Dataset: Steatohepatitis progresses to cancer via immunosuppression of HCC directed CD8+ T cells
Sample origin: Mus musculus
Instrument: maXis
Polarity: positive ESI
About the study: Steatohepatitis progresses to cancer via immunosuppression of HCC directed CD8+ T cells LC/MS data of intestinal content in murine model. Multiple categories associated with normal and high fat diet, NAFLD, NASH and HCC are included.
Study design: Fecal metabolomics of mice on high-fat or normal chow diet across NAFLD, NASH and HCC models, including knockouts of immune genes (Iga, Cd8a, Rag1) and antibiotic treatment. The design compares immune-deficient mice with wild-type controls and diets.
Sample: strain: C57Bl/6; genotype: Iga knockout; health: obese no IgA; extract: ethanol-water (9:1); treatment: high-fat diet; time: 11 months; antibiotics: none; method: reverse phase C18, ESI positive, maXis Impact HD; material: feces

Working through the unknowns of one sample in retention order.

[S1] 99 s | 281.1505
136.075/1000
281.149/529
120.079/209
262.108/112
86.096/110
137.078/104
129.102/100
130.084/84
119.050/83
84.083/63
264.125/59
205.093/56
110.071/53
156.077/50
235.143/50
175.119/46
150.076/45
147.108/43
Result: Likely Tyrosyl-Valine, CC(C)C(NC(=O)C(N)Cc1ccc(O)cc1)C(=O)O or a close isomer (C14H20N2O4, [M+H]+). Class: Carboxylic acids and derivatives. (p = 0.81).
Ranked candidates for C14H20N2O4 [M+H]+: 81% Tyrosyl-Valine, CC(C)C(NC(=O)C(N)Cc1ccc(O)cc1)C(=O)O; 19% other
Peaks: m/z 281.149 precursor; m/z 235.143 C13H19N2O2+ (CH2O2 lost); m/z 150.076 C5H12NO4+ (C9H9N lost); m/z 136.075 C8H10NO+ (C6H11NO3 lost); m/z 129.102 C6H13N2O+ (C8H8O3 lost); m/z 119.050 C8H7O+ (C6H14N2O3 lost); m/z 86.096 C5H12N+ (C9H9NO4 lost)

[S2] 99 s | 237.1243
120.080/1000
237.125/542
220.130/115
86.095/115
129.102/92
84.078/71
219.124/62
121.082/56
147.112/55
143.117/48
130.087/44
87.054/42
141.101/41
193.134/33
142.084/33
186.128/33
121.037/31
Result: Likely formula C12H16N2O3 ([M+H]+, ion C12H17N2O3+). This scan alone may not settle the call. (p = 0.92).
Ranked candidates for C12H16N2O3 [M+H]+: 18% beta-Ala-Phe, NCCC(=O)NC(Cc1ccccc1)C(=O)O; 9% Ala-phe, CC(N)C(=O)NC(Cc1ccccc1)C(=O)O; 73% other
Peaks: m/z 237.125 precursor; m/z 129.102 C6H13N2O+ (C6H4O2 lost); m/z 120.080 C8H10N+ (C4H7NO3 lost)

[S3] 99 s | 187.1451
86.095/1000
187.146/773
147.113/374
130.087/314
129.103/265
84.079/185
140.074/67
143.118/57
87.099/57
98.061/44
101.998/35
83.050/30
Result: Small ions: 143.118 C7H15N2O+, 130.087 C6H12NO2+, 129.103 C6H13N2O+.

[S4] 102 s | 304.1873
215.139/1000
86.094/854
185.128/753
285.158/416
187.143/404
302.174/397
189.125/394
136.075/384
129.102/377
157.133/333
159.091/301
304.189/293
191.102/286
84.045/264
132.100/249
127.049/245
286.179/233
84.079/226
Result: Likely formula C13H25N3O5 ([M+H]+, ion C13H26N3O5+). (p = 0.89).
Peaks: m/z 304.189 precursor; m/z 215.139 C10H19N2O3+ (C3H7NO2 lost); m/z 191.102 C7H15N2O4+ (C6H11NO lost); m/z 189.125 C11H15N3+•; m/z 187.143 C9H19N2O2+ (C4H7NO3 lost); m/z 185.128 C9H17N2O2+ (C4H9NO3 lost); m/z 159.091 C10H11N2+ (C3H15NO5 lost); m/z 157.133 C8H17N2O+ (C5H9NO4 lost); m/z 136.075 C8H10NO+ (C5H16N2O4 lost); m/z 129.102 C6H13N2O+ (C7H13NO4 lost); m/z 84.045 C4H6NO+

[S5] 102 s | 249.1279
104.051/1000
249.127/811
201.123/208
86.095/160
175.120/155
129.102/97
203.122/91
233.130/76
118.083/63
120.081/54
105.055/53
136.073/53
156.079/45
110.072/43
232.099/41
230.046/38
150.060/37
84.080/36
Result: Tentative composition C10H21N2O3S+. This spectrum alone may not be enough to confirm it.

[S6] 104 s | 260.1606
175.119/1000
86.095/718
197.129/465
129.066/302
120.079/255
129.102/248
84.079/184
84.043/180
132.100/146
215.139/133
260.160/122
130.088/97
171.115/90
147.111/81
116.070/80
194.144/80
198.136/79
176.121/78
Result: Likely formula C11H21N3O4 ([M+H]+, ion C11H22N3O4+). Class: Carboxylic acids and derivatives. This scan alone may not settle the call. (p = 0.93).
Peaks: m/z 260.160 precursor; m/z 215.139 C10H19N2O3+ (CH3NO lost); m/z 197.129 C10H17N2O2+ (CH5NO2 lost); m/z 129.102 C6H13N2O+ (C5H9NO3 lost); m/z 129.066 C5H9N2O2+ (C6H13NO2 lost); m/z 116.070 C5H10NO2+ (C6H12N2O2 lost)

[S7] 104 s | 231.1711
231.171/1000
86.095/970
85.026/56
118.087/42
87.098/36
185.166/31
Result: The ion is C11H23N2O3+. This scan alone may not settle the call.

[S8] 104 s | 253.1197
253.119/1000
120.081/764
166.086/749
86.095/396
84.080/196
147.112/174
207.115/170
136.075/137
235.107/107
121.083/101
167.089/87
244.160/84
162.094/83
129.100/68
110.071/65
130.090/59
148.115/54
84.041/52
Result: Likely formula C12H16N2O4 ([M+H]+, ion C12H17N2O4+). This scan alone may not settle the call. (p = 0.91).
Ranked candidates for C12H16N2O4 [M+H]+: 13% Ser-phe, NC(CO)C(=O)NC(Cc1ccccc1)C(=O)O; 87% other
Peaks: m/z 253.119 precursor; m/z 235.107 C12H15N2O3+ (H2O lost); m/z 166.086 C9H12NO2+ (C3H5NO2 lost); m/z 136.075 C8H10NO+ (C4H7NO3 lost); m/z 120.081 C8H10N+ (C4H7NO4 lost); m/z 84.080 C5H10N+ (C7H7NO4 lost)

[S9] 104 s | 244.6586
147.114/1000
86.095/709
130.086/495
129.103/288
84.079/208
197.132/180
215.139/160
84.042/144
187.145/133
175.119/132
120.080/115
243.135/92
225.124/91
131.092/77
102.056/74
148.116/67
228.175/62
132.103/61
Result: Not annotated.

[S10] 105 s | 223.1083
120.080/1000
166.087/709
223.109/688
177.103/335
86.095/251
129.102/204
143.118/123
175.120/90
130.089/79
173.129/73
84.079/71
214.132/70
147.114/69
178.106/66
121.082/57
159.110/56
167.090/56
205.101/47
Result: Small ions: 166.087 C9H12NO2+, 143.118 C7H15N2O+, 120.080 C8H10N+. Often a marker: 120.080 (phenylalanine immonium); isomers are possible.

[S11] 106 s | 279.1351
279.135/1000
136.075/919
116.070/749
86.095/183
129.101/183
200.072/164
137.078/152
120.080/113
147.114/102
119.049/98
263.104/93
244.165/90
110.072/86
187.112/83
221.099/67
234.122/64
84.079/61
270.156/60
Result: Tentatively tyrosyl-proline, NC(Cc1ccc(O)cc1)C(=O)N1CCCC1C(=O)O or a related isomer (C14H18N2O4, [M+H]+). Class: Carboxylic acids and derivatives. (p = 0.67).
Ranked candidates for C14H18N2O4 [M+H]+: 67% tyrosyl-proline, NC(Cc1ccc(O)cc1)C(=O)N1CCCC1C(=O)O; 33% other
Peaks: m/z 279.135 precursor; m/z 187.112 C13H15O+ (CH4N2O3 lost); m/z 136.075 C8H10NO+ (C6H9NO3 lost); m/z 129.101 C6H13N2O+ (C8H6O3 lost); m/z 120.080 C8H10N+ (C6H9NO4 lost); m/z 119.049 C8H7O+ (C6H12N2O3 lost); m/z 116.070 C5H10NO2+ (C9H9NO2 lost)

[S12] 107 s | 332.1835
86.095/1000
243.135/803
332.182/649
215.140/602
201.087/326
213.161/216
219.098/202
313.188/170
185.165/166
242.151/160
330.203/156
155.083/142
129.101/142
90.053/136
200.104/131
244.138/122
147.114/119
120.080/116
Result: Likely formula C14H25N3O6 ([M+H]+, ion C14H26N3O6+). (p = 0.97).
Peaks: m/z 332.182 precursor; m/z 243.135 C11H19N2O4+ (C3H7NO2 lost); m/z 219.098 C8H15N2O5+ (C6H11NO lost); m/z 215.140 C13H17N3+•; m/z 201.087 C8H13N2O4+ (C6H13NO2 lost); m/z 200.104 C8H14N3O3+ (C6H12O3 lost); m/z 185.165 C10H21N2O+ (C4H5NO5 lost); m/z 129.101 C6H13N2O+; m/z 120.080 C8H10N+

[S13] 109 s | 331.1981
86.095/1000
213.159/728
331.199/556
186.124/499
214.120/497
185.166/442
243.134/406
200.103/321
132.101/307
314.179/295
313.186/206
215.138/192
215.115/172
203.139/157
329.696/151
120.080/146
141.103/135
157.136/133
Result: Likely formula C14H26N4O5 ([M+H]+, ion C14H27N4O5+). (p = 0.94).
Peaks: m/z 331.199 precursor; m/z 313.186 C14H25N4O4+ (H2O lost); m/z 243.134 C11H19N2O4+ (C3H8N2O lost); m/z 215.138 C10H19N2O3+ (C4H8N2O2 lost); m/z 213.159 C11H21N2O2+ (C3H6N2O3 lost); m/z 203.139 C9H19N2O3+ (C5H8N2O2 lost); m/z 200.103 C8H14N3O3+ (C6H13NO2 lost); m/z 186.124 C8H16N3O2+ (C6H11NO3 lost); m/z 185.166 C10H21N2O+ (C4H6N2O4 lost); m/z 132.101 C6H14NO2+ (C8H13N3O3 lost); m/z 120.080 C8H10N+

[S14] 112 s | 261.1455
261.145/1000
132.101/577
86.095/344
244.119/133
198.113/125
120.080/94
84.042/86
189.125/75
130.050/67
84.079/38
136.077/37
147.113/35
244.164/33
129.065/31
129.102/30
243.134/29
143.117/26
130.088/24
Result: Tentatively gamma-Glutamylleucine, CC(C)CC(NC(=O)CCC(N)C(=O)O)C(=O)O or a related isomer (C11H20N2O5, [M+H]+). Class: Carboxylic acids and derivatives. This scan alone may not settle the call. (p = 0.68).
Ranked candidates for C11H20N2O5 [M+H]+: 35% gamma-Glutamylleucine, CC(C)CC(NC(=O)CCC(N)C(=O)O)C(=O)O; 22% gamma-Glu-Ile, CCC(C)C(NC(=O)CCC(N)C(=O)O)C(=O)O; 10% 2-[[(4S)-4-amino-4-carboxybutanoyl]amino]hexanoic acid, CCCCC(NC(=O)CCC(N)C(=O)O)C(=O)O; 33% other
Peaks: m/z 261.145 precursor; m/z 243.134 C11H19N2O4+ (H2O lost); m/z 198.113 C10H16NO3+ (CH5NO2 lost); m/z 147.113 C6H15N2O2+ (C5H6O3 lost); m/z 143.117 C7H15N2O+ (C4H6O4 lost); m/z 132.101 C6H14NO2+ (C5H7NO3 lost); m/z 130.050 C5H8NO3+ (C6H13NO2 lost); m/z 129.102 C6H13N2O+ (C5H8O4 lost); m/z 129.065 C5H9N2O2+ (C6H12O3 lost); m/z 120.080 C8H10N+ (C3H11NO5 lost)

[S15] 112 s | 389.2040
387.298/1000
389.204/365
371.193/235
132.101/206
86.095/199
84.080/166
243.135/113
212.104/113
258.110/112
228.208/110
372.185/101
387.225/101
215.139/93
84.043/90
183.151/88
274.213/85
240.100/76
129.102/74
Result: Likely formula C16H28N4O7 ([M+H]+, ion C16H29N4O7+).

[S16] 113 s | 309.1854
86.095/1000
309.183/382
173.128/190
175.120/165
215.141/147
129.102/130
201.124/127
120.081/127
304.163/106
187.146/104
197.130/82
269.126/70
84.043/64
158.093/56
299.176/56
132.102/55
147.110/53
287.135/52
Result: Small ions: 132.102 C6H14NO2+, 120.081 C8H10N+.

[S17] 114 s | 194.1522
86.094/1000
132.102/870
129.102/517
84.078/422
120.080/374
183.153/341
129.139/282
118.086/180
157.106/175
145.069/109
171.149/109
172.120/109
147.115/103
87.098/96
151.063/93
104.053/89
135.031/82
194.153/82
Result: Small ions: 129.139 C7H17N2+, 120.080 C8H10N+. Often a marker: 120.080 (phenylalanine immonium); isomers are possible.

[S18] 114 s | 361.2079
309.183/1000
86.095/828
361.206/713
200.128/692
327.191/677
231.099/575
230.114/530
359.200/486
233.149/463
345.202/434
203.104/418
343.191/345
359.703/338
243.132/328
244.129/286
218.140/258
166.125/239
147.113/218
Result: Tentative composition C15H29N4O6+. This scan alone may not settle the call.

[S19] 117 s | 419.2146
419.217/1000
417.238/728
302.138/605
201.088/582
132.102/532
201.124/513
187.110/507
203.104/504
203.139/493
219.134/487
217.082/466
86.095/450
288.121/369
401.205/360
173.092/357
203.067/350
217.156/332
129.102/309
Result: Small ions: 173.092 C7H13N2O3+, 132.102 C6H14NO2+.

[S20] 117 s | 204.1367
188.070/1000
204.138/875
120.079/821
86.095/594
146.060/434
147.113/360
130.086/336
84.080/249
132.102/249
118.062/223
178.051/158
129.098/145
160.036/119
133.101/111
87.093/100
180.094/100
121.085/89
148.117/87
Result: Small ions: 133.101 C10H13+.

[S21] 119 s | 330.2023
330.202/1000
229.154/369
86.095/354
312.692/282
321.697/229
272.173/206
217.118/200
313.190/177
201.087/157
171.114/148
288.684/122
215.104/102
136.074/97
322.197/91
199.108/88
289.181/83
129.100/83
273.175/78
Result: Tentative composition C15H28N3O5+. This scan alone may not settle the call. (p = 0.81).
Ranked candidates for C15H27N3O5 [M+H]+: 14% Thr-Leu-Pro, CC(C)CC(NC(=O)C(N)C(C)O)C(=O)N1CCCC1C(=O)O; 10% Thr-Ile-Pro, CCC(C)C(NC(=O)C(N)C(C)O)C(=O)N1CCCC1C(=O)O; 4% Ile-Thr-Pro, CCC(C)C(N)C(=O)NC(C(=O)N1CCCC1C(=O)O)C(C)O; 3% Thr-Pro-Ile, CCC(C)C(NC(=O)C1CCCN1C(=O)C(N)C(C)O)C(=O)O; 69% other
Peaks: m/z 330.202 precursor; m/z 229.154 C11H21N2O3+ (C4H7NO2 lost); m/z 217.118 C9H17N2O4+ (C6H11NO lost); m/z 215.104 C12H13N3O+•; m/z 201.087 C8H13N2O4+ (C7H15NO lost); m/z 199.108 C9H15N2O3+ (C6H13NO2 lost); m/z 171.114 C8H15N2O2+ (C7H13NO3 lost)

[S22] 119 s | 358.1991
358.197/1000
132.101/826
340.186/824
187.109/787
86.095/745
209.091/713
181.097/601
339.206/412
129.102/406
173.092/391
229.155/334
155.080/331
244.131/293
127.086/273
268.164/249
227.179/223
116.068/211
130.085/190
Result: Likely formula C16H27N3O6 ([M+H]+, ion C16H28N3O6+). (p = 0.84).
Peaks: m/z 358.197 precursor; m/z 340.186 C16H26N3O5+ (H2O lost); m/z 268.164 C13H22N3O3+ (C3H6O3 lost); m/z 229.155 C11H21N2O3+ (C5H7NO3 lost); m/z 209.091 C10H13N2O3+ (C6H15NO3 lost); m/z 187.109 C11H13N3+•; m/z 181.097 C9H13N2O2+ (C7H15NO4 lost); m/z 173.092 C7H13N2O3+ (C9H15NO3 lost); m/z 132.101 C6H14NO2+; m/z 130.085 C6H12NO2+; m/z 129.102 C6H13N2O+; m/z 127.086 C6H11N2O+; m/z 86.095 C5H12N+

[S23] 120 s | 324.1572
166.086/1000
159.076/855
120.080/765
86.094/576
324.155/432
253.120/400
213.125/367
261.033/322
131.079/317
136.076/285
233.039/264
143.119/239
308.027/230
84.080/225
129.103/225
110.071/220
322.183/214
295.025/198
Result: Tentative composition C15H22N3O5+. This scan alone may not settle the call.

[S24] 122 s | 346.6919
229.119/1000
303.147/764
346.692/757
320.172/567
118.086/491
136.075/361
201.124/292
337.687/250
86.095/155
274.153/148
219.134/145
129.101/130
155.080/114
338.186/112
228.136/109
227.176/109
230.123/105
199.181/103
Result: Small ions: 118.086 C5H12NO2+.

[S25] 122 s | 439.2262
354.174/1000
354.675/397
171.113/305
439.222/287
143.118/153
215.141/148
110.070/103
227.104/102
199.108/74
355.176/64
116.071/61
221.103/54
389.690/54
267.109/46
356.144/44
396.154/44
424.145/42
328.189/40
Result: Small ions: 143.118 C7H15N2O+, 116.071 C5H10NO2+.
